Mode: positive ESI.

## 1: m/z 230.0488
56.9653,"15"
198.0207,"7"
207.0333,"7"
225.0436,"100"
Reads as siloxane background ion. Estimated probability 0.95. It comes off at 4.2 min.

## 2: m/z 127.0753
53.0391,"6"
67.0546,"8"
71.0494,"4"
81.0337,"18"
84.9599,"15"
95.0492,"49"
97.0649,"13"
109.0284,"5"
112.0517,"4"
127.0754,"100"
C7H11O2+; most likely C7H10O2 as [M+H]+. No structure assigned. Estimated probability 0.75. It comes off at 4.2 min.
Peak formulas, by exact mass: m/z 127.0754 C7H11O2+ precursor | m/z 97.0649 C6H9O+ (CH2O lost) | m/z 95.0492 C6H7O+ (CH4O lost) | m/z 81.0337 C5H5O+ (C2H6O lost) | m/z 71.0494 C4H7O+ (C3H4O lost) | m/z 67.0546 C5H7+ (C2H4O2 lost) | m/z 53.0391 C4H5+ (C3H6O2 lost)

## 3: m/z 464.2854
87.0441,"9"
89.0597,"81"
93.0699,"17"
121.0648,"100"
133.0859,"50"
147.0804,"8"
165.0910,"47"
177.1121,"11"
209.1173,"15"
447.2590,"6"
Tentatively OCCOCCOCCOCCOCCOCCOCCOCCOc1ccccc1 (C22H38O9, [M+NH4]+). Class: Phenol ethers. Estimated probability 0.68. It comes off at 4.1 min.
Peak formulas, by exact mass: m/z 447.2590 C22H39O9+ (NH3 lost) | m/z 209.1173 C12H17O3+ | m/z 177.1121 C8H17O4+ | m/z 165.0910 C10H13O2+ | m/z 147.0804 C10H11O+ | m/z 133.0859 C6H13O3+ | m/z 121.0648 C8H9O+ | m/z 93.0699 C7H9+ | m/z 89.0597 C4H9O2+ | m/z 87.0441 C4H7O2+
Possible structures for C22H38O9 [M+NH4]+ (probability): OCCOCCOCCOCCOCCOCCOCCOCCOc1ccccc1 (0.68) | other (0.32)

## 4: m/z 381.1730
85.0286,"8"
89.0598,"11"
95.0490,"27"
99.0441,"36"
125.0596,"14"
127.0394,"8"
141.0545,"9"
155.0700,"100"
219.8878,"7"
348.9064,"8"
C16H29O10+; most likely C16H28O10 as [M+H]+. No structure assigned. Estimated probability 0.85. It comes off at 4.1 min.
Peak formulas, by exact mass: m/z 155.0700 C8H11O3+ | m/z 141.0545 C7H9O3+ | m/z 127.0394 C6H7O3+ | m/z 125.0596 C7H9O2+ | m/z 99.0441 C5H7O2+ | m/z 95.0490 C6H7O+ | m/z 89.0598 C4H9O2+ | m/z 85.0286 C4H5O2+

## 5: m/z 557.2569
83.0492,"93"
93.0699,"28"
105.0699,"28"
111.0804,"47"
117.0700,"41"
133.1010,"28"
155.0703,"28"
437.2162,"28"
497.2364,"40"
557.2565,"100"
C25H42NaO12+; most likely C25H42O12 as [M+Na]+. No structure assigned. Another ion of the same compound would help confirm this. Estimated probability 0.75. It comes off at 4.1 min.
Peak formulas, by exact mass: m/z 557.2565 C25H42NaO12+ precursor | m/z 497.2364 C23H38NaO10+ (C2H4O2 lost) | m/z 155.0703 C8H11O3+ | m/z 133.1010 C10H13+ | m/z 117.0700 C9H9+ | m/z 111.0804 C7H11O+ | m/z 105.0699 C8H9+ | m/z 93.0699 C7H9+ | m/z 83.0492 C5H7O+

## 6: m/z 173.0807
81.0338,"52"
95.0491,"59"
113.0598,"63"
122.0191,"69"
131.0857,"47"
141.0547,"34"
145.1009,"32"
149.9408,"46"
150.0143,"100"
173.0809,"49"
Tentative composition C8H13O4+. Estimated probability 0.64. It comes off at 4.1 min.
Peak formulas, by exact mass: m/z 173.0809 C8H13O4+ precursor | m/z 141.0547 C7H9O3+ (CH4O lost) | m/z 113.0598 C6H9O2+ (C2H4O2 lost) | m/z 95.0491 C6H7O+ (C2H6O3 lost) | m/z 81.0338 C5H5O+ (C3H8O3 lost)

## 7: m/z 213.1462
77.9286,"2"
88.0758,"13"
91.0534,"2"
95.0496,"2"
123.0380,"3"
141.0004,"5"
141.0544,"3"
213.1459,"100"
Tentative composition C10H22NaO3+. Another ion of the same compound would help confirm this. It comes off at 4.1 min.

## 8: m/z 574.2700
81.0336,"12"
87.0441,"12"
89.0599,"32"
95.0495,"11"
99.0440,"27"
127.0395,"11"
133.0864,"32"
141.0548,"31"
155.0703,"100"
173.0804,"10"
Tentative composition C23H44NO15+. Estimated probability 0.51. It comes off at 4.2 min.
Peak formulas, by exact mass: m/z 173.0804 C8H13O4+ | m/z 155.0703 C8H11O3+ | m/z 141.0548 C7H9O3+ | m/z 133.0864 C6H13O3+ | m/z 127.0395 C6H7O3+ | m/z 99.0440 C5H7O2+ | m/z 95.0495 C6H7O+ | m/z 89.0599 C4H9O2+ | m/z 87.0441 C4H7O2+ | m/z 81.0336 C5H5O+

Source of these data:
Species: Homo sapiens
Instrument: Q Exactive
Material: saliva
Extract: 80% methanol
Time: 19:00 h
Data set: SEED - Saliva Dataset
